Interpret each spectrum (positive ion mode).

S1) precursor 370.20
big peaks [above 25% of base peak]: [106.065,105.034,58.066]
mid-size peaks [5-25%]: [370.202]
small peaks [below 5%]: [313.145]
By mass alone: 106.065 C7H8N+, 58.066 C3H8N+. RT = 230 s

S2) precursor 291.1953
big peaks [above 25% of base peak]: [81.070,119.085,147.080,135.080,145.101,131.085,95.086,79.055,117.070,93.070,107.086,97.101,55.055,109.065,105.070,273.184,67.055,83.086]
By mass alone: 145.101 C11H13+, 135.080 C9H11O+, 131.085 C10H11+, 119.085 C9H11+, 117.070 C9H9+, 109.065 C7H9O+, 107.086 C8H11+, 105.070 C8H9+, 97.101 C7H13+, 95.086 C7H11+, 93.070 C7H9+, 83.086 C6H11+, 81.070 C6H9+, 79.055 C6H7+, 67.055 C5H7+. RT = 240 s

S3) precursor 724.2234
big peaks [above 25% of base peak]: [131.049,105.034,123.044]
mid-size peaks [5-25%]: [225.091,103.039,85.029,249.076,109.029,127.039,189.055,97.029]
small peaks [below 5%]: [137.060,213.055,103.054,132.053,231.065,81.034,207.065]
By mass alone: 127.039 C6H7O3+, 123.044 C7H7O2+, 109.029 C6H5O2+, 103.039 C4H7O3+, 97.029 C5H5O2+, 85.029 C4H5O2+. RT = 214 s

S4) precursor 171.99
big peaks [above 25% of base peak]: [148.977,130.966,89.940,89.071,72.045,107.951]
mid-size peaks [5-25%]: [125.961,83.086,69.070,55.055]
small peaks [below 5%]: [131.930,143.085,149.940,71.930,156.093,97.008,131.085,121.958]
Reads as inorganic or metal-containing ion. RT = 246 s

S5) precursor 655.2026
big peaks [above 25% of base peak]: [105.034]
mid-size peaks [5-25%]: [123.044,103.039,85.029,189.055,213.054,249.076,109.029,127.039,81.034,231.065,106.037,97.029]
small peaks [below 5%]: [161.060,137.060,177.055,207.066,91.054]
By mass alone: 127.039 C6H7O3+, 123.044 C7H7O2+, 109.029 C6H5O2+, 103.039 C4H7O3+, 97.029 C5H5O2+, 85.029 C4H5O2+, 81.034 C5H5O+. RT = 220 s

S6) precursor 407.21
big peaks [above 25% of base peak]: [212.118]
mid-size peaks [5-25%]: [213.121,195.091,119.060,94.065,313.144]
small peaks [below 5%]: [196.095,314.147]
By mass alone: 119.060 C7H7N2+, 94.065 C6H8N+. RT = 248 s

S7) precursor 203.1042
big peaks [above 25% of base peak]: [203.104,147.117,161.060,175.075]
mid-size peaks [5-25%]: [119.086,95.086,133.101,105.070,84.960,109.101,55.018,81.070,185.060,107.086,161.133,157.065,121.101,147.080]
By mass alone: 147.117 C11H15+, 147.080 C10H11O+, 133.101 C10H13+, 121.101 C9H13+, 119.086 C9H11+, 109.101 C8H13+, 107.086 C8H11+, 105.070 C8H9+, 95.086 C7H11+, 81.070 C6H9+. RT = 222 s

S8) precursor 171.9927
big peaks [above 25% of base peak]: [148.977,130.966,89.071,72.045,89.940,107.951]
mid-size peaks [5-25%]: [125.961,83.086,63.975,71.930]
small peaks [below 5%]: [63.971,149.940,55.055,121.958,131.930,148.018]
Reads as inorganic or metal-containing ion. RT = 255 s

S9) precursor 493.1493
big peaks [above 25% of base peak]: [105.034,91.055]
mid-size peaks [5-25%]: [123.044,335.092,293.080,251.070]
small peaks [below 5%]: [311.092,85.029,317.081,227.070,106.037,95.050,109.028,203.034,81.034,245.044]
By mass alone: 123.044 C7H7O2+, 91.055 C7H7+. Commonly read as 91.055 (benzyl or tropylium), though other structures fit. RT = 219 s

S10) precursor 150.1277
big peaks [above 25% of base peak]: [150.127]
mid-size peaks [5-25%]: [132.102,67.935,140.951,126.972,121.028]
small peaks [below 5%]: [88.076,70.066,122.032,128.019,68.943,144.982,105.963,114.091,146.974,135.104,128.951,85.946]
By mass alone: 70.066 C4H8N+. Commonly read as 70.066 (proline immonium), though other structures fit. RT = 255 s

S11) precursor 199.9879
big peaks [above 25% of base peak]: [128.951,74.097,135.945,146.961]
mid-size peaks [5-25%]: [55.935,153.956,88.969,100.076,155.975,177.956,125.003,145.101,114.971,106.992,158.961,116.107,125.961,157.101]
Likely iron adduct ion: FeC5H8N2O3+. RT = 251 s

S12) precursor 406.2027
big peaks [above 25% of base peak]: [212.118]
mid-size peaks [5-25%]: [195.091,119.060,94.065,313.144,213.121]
By mass alone: 119.060 C7H7N2+, 94.065 C6H8N+. RT = 251 s

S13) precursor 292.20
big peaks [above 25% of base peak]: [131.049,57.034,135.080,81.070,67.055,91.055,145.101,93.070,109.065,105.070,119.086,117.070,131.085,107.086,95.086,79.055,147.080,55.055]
Ion formula probably C18H27O3+. The selected precursor is its M+1 isotope peak. RT = 245 s

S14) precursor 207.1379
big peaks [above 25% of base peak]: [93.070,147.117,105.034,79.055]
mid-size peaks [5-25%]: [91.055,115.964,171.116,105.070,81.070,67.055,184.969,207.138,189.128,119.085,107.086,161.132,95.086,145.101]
By mass alone: 147.117 C11H15+, 119.085 C9H11+, 107.086 C8H11+, 105.070 C8H9+, 95.086 C7H11+, 93.070 C7H9+, 91.055 C7H7+, 81.070 C6H9+, 79.055 C6H7+, 67.055 C5H7+. Commonly read as 91.055 (benzyl or tropylium), though other structures fit. RT = 243 s

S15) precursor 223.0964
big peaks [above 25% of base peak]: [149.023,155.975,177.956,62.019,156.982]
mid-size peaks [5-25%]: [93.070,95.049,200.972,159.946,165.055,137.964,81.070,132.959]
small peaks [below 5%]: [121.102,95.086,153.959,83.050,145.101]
By mass alone: 149.023 C8H5O3+, 95.049 C6H7O+, 93.070 C7H9+, 81.070 C6H9+. Commonly read as 149.023 (phthalate), though other structures fit. RT = 254 s

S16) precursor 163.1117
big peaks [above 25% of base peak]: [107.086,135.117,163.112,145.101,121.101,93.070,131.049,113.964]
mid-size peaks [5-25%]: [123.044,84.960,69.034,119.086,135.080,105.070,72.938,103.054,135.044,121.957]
By mass alone: 145.101 C11H13+, 135.117 C10H15+, 135.080 C9H11O+, 121.101 C9H13+, 119.086 C9H11+, 107.086 C8H11+, 105.070 C8H9+, 103.054 C8H7+, 93.070 C7H9+, 69.034 C4H5O+. RT = 222 s

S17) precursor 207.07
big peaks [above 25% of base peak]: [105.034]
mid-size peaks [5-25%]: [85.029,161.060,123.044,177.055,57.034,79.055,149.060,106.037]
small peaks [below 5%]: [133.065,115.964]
By mass alone: 85.029 C4H5O2+, 79.055 C6H7+. RT = 219 s

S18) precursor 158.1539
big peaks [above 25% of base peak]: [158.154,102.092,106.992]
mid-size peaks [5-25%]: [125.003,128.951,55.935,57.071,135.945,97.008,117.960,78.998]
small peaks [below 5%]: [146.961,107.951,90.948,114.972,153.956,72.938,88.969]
By mass alone: 102.092 C5H12NO+. RT = 233 s

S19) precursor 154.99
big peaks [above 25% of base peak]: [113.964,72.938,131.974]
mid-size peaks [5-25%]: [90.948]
Reads as inorganic or metal-containing ion. RT = 253 s

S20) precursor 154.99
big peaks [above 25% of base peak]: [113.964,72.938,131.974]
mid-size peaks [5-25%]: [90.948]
Reads as inorganic or metal-containing ion. RT = 232 s

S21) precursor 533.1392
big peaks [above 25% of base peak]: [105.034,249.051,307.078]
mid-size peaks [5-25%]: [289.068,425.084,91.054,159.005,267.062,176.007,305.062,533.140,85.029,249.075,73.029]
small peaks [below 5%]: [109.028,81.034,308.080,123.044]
By mass alone: 91.054 C7H7+, 85.029 C4H5O2+, 73.029 C3H5O2+. RT = 247 s

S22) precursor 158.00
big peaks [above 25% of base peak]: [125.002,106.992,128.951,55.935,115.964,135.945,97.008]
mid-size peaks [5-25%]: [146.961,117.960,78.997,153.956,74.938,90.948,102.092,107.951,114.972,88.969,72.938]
Reads as inorganic or metal-containing ion. RT = 240 s

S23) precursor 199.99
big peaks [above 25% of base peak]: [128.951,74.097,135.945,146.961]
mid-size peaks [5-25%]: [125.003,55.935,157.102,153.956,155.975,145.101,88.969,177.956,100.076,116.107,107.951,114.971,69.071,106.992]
Likely iron adduct ion: FeC4H13O3Cl+. RT = 240 s

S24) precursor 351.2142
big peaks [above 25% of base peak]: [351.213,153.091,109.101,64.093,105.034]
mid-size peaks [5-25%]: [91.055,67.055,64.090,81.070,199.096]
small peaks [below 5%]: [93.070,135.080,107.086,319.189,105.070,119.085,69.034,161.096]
By mass alone: 135.080 C9H11O+, 119.085 C9H11+, 109.101 C8H13+, 107.086 C8H11+, 105.070 C8H9+, 93.070 C7H9+, 91.055 C7H7+, 81.070 C6H9+, 67.055 C5H7+. Commonly read as 91.055 (benzyl or tropylium), though other structures fit. RT = 226 s

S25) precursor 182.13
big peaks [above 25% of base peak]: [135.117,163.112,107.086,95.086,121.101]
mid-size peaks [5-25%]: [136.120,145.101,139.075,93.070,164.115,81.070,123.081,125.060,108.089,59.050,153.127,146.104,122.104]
By mass alone: 153.127 C10H17O+, 135.117 C10H15+, 125.060 C7H9O2+, 123.081 C8H11O+, 121.101 C9H13+, 107.086 C8H11+, 95.086 C7H11+, 93.070 C7H9+, 81.070 C6H9+. RT = 221 s

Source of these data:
Organism or sample type: Euphorbiaceae
MS platform: Q-Exactive Plus
Preparation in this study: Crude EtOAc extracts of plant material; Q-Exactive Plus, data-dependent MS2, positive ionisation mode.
Extract: ethyl acetate
Method: Q-Exactive Plus, ddMS2, positive mode
Material: plant crude extract
Setting: New Caledonia
Data set: New Caledonian Euphorbiaceae part1
